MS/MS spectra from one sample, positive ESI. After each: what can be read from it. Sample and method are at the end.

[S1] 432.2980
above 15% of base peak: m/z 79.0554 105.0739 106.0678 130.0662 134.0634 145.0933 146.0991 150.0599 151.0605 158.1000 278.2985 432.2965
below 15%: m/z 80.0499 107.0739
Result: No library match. Formula: undetermined. Fragments with one fitting formula: 130.0662 C9H8N+, 80.0499 C5H6N+, 79.0554 C6H7+. RT = 6.7 min

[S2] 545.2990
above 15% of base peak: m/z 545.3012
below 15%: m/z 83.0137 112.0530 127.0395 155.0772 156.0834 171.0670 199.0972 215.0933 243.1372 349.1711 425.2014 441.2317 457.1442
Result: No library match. Formula: undetermined. Fragments with one fitting formula: 83.0137 C4H3O2+. RT = 6.2 min

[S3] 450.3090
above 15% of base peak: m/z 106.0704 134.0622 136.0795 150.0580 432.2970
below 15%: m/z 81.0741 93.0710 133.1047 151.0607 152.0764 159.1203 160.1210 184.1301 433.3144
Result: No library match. Formula: undetermined. Losses from the precursor: H2O to 432.2970. Fragments with one fitting formula: 93.0710 C7H9+. RT = 6.7 min

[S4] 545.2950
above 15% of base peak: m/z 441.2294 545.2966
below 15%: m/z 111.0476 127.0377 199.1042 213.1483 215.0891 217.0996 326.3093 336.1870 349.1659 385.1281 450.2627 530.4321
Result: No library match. Formula: undetermined. RT = 6.2 min

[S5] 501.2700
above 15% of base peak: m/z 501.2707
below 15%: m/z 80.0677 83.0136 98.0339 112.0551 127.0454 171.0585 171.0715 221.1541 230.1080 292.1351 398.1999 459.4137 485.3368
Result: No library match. Formula: undetermined. Fragments with one fitting formula: 83.0136 C4H3O2+. RT = 6.3 min

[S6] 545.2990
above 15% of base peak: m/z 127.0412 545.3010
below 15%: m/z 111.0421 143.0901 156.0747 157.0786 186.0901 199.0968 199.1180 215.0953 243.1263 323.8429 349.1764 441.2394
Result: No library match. Formula: undetermined. RT = 6.2 min

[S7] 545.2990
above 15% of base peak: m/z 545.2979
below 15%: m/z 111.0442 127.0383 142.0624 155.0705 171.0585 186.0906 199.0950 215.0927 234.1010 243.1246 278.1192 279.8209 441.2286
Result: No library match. Formula: undetermined. RT = 6.2 min

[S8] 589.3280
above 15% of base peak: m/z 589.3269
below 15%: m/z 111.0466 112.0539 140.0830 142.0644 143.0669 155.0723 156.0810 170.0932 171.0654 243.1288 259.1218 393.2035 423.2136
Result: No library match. Formula: undetermined. Fragments with one fitting formula: 170.0932 C7H12N3O2+, 140.0830 C6H10N3O+. RT = 6.1 min

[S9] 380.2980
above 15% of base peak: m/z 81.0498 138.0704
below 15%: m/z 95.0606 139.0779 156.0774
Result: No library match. Formula: undetermined. Fragments with one fitting formula: 156.0774 C6H10N3O2+, 95.0606 C5H7N2+. RT = 6.1 min

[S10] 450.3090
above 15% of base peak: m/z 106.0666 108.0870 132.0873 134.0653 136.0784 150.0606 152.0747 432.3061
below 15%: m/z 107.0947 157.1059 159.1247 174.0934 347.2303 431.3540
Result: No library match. Formula: undetermined. Fragments with one fitting formula: 159.1247 C6H15N4O+, 106.0666 C7H8N+. RT = 6.7 min

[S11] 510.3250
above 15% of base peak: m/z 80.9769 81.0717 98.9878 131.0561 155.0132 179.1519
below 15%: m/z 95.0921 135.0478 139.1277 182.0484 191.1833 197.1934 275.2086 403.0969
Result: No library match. Formula: undetermined. RT = 4.4 min

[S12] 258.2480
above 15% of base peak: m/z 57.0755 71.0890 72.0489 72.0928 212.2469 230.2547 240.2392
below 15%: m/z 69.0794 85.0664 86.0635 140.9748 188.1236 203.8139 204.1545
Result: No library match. Formula: undetermined. RT = 5.4 min

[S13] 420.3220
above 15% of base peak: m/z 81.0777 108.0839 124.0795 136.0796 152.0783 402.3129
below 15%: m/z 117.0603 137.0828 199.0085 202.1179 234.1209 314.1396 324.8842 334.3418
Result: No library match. Formula: undetermined. RT = 4.8 min

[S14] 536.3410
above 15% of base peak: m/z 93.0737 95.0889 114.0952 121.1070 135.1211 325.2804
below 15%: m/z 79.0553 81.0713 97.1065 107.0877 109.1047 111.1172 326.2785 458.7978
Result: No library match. Formula: undetermined. Fragments with one fitting formula: 111.1172 C8H15+, 79.0553 C6H7+. RT = 4.6 min

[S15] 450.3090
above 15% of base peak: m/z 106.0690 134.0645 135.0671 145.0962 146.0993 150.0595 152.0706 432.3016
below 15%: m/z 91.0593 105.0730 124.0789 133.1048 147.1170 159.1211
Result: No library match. Formula: undetermined. RT = 6.7 min

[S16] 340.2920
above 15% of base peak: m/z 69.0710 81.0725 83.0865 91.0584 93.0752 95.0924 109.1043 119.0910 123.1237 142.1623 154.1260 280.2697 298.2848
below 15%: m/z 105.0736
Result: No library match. Formula: undetermined. Losses from the precursor: C2H4O2 to 280.2697. Fragments with one fitting formula: 83.0865 C6H11+, 69.0710 C5H9+. RT = 7.9 min

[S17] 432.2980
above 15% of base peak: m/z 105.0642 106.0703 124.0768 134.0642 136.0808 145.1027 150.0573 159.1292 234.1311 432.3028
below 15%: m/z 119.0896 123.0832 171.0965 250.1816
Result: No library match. Formula: undetermined. Fragments with one fitting formula: 145.1027 C11H13+, 124.0768 C7H10NO+. RT = 6.7 min

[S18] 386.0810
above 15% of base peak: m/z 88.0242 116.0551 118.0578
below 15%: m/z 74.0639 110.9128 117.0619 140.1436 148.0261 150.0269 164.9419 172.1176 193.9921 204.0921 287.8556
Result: Tentative composition C16H15F3N3O3S+. Some main peaks are unassigned, so the spectrum may be mixed. RT = 8.0 min

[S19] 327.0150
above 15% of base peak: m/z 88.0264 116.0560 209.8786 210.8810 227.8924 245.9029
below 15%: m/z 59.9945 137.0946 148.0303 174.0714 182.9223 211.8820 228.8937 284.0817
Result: Likely inorganic or metal-containing ion. Estimated probability 0.80. RT = 4.3 min

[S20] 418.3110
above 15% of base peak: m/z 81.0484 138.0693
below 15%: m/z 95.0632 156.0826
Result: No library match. Tentative formulas, best first: C22H45NO4P+, score 0.35. RT = 6.4 min

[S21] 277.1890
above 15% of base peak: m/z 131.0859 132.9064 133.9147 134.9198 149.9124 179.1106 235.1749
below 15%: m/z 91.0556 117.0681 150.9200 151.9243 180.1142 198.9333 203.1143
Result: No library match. Formula: undetermined. RT = 6.1 min

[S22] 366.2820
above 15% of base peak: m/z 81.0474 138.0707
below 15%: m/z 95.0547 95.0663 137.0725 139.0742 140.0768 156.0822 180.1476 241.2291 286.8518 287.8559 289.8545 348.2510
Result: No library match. Formula: undetermined. Fragments with one fitting formula: 156.0822 C11H10N+, 137.0725 C7H9N2O+. RT = 4.7 min

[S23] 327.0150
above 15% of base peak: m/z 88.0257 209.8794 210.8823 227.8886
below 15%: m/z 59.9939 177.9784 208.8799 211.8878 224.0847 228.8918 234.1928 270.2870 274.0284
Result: Likely inorganic or metal-containing ion. Estimated probability 0.80. RT = 4.3 min

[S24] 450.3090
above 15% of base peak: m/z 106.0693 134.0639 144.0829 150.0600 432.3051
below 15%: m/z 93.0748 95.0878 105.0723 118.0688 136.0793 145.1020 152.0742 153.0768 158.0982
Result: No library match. Formula: undetermined. Fragments with one fitting formula: 158.0982 C11H12N+, 145.1020 C11H13+. RT = 6.7 min

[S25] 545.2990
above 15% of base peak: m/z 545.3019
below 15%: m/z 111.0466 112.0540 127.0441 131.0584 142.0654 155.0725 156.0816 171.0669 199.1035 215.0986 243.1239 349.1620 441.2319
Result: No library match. Formula: undetermined. Fragments with one fitting formula: 156.0816 C11H10N+, 142.0654 C10H8N+. RT = 6.2 min

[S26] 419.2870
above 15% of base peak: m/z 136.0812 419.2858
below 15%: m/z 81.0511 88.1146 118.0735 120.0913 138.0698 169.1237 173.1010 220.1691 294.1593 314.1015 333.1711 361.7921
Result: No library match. Formula: undetermined. Fragments with one fitting formula: 169.1237 C10H17O2+. RT = 7.1 min

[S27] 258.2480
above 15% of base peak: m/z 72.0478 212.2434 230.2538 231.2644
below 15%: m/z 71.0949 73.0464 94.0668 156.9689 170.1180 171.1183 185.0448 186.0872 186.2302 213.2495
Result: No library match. Formula: undetermined. Losses from the precursor: CO to 230.2538. RT = 5.5 min

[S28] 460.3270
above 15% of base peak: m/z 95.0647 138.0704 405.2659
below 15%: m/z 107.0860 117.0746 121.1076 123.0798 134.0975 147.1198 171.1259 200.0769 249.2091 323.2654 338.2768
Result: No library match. Formula: undetermined. Fragments with one fitting formula: 134.0975 C9H12N+, 107.0860 C8H11+. RT = 6.4 min

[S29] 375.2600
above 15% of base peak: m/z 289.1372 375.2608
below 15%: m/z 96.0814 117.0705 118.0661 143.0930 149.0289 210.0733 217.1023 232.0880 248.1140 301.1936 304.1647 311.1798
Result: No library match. Formula: undetermined. Fragments with one fitting formula: 143.0930 C5H11N4O+, 118.0661 C8H8N+, 117.0705 C9H9+, 96.0814 C6H10N+. RT = 7.0 min

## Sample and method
Species: Burkholderia glumae
Mass spectrometer: Xevo G2 Q-Tof
Preparation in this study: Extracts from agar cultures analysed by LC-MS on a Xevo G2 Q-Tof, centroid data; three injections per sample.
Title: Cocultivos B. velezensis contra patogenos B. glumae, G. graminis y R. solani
